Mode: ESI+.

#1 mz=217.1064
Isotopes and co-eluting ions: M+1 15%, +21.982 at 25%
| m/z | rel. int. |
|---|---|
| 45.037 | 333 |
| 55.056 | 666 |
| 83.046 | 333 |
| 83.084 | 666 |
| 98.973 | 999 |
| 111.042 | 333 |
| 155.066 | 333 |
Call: Best ion formula, uncertain: C10H17O5+. The call may need more than this one scan. Some main peaks are unassigned, so the spectrum may be mixed. RT = 2.5 min

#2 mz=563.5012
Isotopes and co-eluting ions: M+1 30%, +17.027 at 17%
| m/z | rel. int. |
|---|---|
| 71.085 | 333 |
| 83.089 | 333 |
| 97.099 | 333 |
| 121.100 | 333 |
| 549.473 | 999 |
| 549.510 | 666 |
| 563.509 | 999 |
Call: Best ion formula, uncertain: C36H67O4+. This scan alone may not settle the call. RT = 2.5 min

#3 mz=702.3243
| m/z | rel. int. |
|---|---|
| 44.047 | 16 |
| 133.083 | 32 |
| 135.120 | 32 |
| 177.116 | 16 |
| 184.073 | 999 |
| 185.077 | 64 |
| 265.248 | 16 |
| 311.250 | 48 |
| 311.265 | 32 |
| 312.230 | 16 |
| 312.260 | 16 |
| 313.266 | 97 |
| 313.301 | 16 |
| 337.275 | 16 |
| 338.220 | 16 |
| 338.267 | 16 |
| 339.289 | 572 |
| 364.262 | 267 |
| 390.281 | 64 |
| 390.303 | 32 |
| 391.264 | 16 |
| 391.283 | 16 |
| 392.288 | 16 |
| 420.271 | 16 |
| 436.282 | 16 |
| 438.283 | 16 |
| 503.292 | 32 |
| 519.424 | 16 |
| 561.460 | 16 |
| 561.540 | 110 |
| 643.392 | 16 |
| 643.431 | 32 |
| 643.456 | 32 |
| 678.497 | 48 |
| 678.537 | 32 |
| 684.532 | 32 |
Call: No confident match or formula. The spectrum may be mixed. RT = 2.5 min

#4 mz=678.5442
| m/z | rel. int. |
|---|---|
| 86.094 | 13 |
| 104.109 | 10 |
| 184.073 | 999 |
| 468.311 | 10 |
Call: Likely the lipid PC O-29:0 (C37H76NO7P, [M+H]+). Confidence 0.81. RT = 2.5 min.
Fragment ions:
184.073 C5H15NO4P+

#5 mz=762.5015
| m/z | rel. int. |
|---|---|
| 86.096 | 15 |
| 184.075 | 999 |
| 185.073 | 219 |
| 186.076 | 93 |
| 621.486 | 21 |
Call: Best ion formula, uncertain: C41H74NNaO8P+. Confidence 0.78. The spectrum may be mixed. RT = 2.5 min

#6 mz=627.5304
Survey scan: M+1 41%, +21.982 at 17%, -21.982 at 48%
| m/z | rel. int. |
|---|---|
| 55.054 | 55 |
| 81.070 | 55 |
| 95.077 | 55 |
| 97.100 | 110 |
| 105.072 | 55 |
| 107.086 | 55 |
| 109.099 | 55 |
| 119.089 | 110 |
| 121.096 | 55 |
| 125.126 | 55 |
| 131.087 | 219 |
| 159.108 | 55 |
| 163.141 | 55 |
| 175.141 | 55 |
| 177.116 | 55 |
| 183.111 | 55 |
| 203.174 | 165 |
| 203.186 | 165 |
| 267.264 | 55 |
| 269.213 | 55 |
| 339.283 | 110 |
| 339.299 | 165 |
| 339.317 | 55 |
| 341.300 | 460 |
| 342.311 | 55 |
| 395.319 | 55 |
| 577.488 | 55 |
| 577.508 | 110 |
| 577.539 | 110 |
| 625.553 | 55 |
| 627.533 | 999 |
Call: Small ions: 107.086 C8H11+, 97.100 C7H13+, 81.070 C6H9+, 55.054 C4H7+. RT = 2.5 min

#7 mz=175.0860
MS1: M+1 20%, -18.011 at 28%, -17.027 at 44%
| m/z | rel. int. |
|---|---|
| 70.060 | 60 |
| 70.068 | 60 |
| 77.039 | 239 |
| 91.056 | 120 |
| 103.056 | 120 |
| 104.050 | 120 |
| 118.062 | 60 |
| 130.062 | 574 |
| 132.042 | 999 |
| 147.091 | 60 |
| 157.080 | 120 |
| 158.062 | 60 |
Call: Best ion formula, uncertain: C10H11N2O+. This ion alone may not settle the call. Some main peaks are unassigned, so the spectrum may be mixed. RT = 2.5 min

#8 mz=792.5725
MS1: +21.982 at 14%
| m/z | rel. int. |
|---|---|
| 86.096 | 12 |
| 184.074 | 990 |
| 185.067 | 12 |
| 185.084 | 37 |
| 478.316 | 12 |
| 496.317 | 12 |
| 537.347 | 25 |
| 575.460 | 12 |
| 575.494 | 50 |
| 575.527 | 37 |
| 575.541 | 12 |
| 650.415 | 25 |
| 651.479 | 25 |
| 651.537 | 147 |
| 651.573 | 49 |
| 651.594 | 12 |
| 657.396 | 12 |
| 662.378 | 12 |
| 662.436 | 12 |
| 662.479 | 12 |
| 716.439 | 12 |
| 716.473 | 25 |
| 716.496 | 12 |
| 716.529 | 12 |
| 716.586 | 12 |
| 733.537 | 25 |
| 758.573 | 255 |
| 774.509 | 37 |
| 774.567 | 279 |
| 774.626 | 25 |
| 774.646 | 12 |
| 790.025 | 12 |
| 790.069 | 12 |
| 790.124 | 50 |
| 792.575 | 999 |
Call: Likely the lipid PC 34:1;O2 (C42H82NO10P, [M+H]+). Confidence 0.76. RT = 2.5 min.
Fragment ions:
651.573 C37H80O6P+
774.567 C42H81NO9P+
792.575 precursor

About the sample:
Organism or sample type: Homo sapiens
Instrument: ABI Sciex 6600 TripleTOF
Run details: material: Cultured cells; genotype: wild type; strain: PLC/PRF/5 (PLC) hepatocellular carcinoma cell line; chromatography: HILIC; ACQUITY UPLC BEH Amide (100 x 2.1mm,1.7um)
Data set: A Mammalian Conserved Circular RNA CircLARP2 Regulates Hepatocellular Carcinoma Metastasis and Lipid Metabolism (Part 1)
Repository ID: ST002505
